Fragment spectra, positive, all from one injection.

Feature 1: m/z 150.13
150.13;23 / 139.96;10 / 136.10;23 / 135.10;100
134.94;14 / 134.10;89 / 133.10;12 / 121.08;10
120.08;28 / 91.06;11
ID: Ion formula probably C10H16N+. This scan alone may not settle the call. tR 4.3 min.

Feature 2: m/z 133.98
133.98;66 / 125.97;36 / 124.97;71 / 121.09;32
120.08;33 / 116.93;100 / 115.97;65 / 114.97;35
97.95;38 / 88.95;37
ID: Reads as inorganic or metal-containing ion. (p = 0.65). tR 4.5 min.

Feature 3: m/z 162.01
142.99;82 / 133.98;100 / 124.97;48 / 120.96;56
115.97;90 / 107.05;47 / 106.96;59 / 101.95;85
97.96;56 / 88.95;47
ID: Reads as inorganic or metal-containing ion. (p = 0.65). tR 4.6 min.

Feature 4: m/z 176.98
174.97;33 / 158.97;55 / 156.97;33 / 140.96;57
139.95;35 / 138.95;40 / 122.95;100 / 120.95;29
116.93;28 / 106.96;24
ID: Reads as inorganic or metal-containing ion. (p = 0.80). tR 2.4 min.

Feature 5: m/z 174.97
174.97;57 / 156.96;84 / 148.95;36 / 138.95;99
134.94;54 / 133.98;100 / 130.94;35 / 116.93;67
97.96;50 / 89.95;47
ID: Reads as inorganic or metal-containing ion. (p = 0.65). tR 4.3 min.

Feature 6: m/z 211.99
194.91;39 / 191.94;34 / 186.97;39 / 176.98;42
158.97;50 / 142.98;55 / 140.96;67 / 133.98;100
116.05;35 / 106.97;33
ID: Reads as inorganic or metal-containing ion. (p = 0.65). tR 4.8 min.

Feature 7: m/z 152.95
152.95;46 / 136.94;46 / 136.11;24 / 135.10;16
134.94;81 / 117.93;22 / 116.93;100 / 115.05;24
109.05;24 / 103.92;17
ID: Reads as inorganic or metal-containing ion. (p = 0.80). tR 2.4 min.

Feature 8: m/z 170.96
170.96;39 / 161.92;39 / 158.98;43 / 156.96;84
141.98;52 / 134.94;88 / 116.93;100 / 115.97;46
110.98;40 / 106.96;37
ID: Reads as inorganic or metal-containing ion. (p = 0.65). tR 4.5 min.

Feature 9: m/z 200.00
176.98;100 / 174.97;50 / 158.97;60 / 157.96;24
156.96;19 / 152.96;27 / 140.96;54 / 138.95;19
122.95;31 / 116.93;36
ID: Reads as inorganic or metal-containing ion. (p = 0.80). tR 3.9 min.

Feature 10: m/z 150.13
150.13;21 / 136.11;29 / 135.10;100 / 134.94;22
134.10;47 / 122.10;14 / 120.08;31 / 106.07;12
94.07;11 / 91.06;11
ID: Ion formula probably C10H16N+. This scan alone may not settle the call. tR 3.5 min.

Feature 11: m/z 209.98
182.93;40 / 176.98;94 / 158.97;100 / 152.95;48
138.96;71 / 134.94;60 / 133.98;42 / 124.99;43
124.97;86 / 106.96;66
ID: Reads as inorganic or metal-containing ion. (p = 0.65). tR 4.7 min.

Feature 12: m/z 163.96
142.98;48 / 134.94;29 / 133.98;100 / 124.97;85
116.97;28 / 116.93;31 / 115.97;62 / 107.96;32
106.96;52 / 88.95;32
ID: Reads as inorganic or metal-containing ion. (p = 0.80). tR 2.3 min.

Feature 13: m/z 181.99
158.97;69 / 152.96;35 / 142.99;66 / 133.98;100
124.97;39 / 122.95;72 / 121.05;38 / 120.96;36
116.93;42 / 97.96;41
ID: Reads as inorganic or metal-containing ion. (p = 0.65). tR 4.5 min.

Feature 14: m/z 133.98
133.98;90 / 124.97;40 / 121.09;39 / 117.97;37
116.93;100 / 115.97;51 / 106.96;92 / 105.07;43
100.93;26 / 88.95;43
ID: Reads as inorganic or metal-containing ion. (p = 0.80). tR 3.5 min.

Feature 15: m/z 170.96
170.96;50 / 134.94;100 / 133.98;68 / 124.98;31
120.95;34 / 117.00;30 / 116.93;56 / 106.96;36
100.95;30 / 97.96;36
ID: Reads as inorganic or metal-containing ion. (p = 0.80). tR 2.5 min.

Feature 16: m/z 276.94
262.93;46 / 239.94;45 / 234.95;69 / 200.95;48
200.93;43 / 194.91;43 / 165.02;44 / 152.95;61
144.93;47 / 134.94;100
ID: Reads as inorganic or metal-containing ion. (p = 0.65). tR 4.6 min.

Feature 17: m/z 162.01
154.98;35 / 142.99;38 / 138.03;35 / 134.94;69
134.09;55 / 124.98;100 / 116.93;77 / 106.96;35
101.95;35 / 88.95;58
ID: Reads as inorganic or metal-containing ion. (p = 0.65). tR 4.0 min.

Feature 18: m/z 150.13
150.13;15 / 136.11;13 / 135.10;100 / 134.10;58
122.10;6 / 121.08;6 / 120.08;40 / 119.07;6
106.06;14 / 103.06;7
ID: Ion formula C10H16N+; adduct and structure open. tR 4.8 min.

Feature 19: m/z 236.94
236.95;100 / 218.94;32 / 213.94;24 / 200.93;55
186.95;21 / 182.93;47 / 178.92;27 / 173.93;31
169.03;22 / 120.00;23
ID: Reads as inorganic or metal-containing ion. (p = 0.65). tR 2.5 min.

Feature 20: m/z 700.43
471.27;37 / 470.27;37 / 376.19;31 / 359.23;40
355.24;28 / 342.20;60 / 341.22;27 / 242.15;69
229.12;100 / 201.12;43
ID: Ion formula probably C32H58N7O10+. This scan alone may not settle the call. (p = 0.85). tR 4.1 min.

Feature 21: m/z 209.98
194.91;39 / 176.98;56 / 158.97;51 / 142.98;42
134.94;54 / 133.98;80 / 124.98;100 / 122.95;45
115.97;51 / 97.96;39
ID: Reads as inorganic or metal-containing ion. (p = 0.65). tR 2.4 min.

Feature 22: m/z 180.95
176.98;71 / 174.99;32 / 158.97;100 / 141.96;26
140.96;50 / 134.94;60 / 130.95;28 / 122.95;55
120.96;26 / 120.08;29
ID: Reads as inorganic or metal-containing ion. (p = 0.65). tR 4.6 min.

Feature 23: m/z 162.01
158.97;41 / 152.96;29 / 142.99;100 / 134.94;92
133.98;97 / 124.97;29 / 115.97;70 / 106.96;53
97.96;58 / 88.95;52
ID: Reads as inorganic or metal-containing ion. (p = 0.80). tR 2.4 min.

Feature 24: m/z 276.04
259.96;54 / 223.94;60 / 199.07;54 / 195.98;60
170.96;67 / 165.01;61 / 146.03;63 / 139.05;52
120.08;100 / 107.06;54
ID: Ion formula probably C10H11N3NaO3S+. This ion alone may not settle the call. tR 3.4 min.

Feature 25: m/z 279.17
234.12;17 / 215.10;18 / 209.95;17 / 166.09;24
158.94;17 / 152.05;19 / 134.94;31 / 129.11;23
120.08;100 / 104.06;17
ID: Ion formula probably C15H23N2O3+. This scan alone may not settle the call. tR 3.1 min.

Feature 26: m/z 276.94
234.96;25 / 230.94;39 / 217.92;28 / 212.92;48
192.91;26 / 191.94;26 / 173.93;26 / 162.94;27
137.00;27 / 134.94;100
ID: Reads as inorganic or metal-containing ion. (p = 0.65). tR 2.5 min.

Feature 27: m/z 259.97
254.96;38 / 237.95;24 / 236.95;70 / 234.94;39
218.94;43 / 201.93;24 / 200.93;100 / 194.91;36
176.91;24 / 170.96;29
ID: Reads as inorganic or metal-containing ion. (p = 0.65). tR 4.5 min.

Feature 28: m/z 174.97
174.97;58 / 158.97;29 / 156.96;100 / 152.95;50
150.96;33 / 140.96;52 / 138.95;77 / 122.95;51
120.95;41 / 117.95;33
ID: Reads as inorganic or metal-containing ion. (p = 0.65). tR 2.6 min.

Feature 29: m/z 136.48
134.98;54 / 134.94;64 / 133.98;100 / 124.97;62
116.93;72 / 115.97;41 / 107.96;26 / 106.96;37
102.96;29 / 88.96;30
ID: Reads as inorganic or metal-containing ion. (p = 0.80). tR 2.3 min.

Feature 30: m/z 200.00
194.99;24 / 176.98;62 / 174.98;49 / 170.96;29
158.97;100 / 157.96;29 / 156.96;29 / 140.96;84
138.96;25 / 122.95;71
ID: Reads as inorganic or metal-containing ion. (p = 0.80). tR 4.5 min.

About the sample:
Organism: Homo sapiens
Mass spectrometer: maXis
Clinical group: cystic fibrosis
Extract: ethyl acetate then methanol
Method: Bruker maXis qTOF, positive mode, LC-MS/MS
Material: sputum
Study: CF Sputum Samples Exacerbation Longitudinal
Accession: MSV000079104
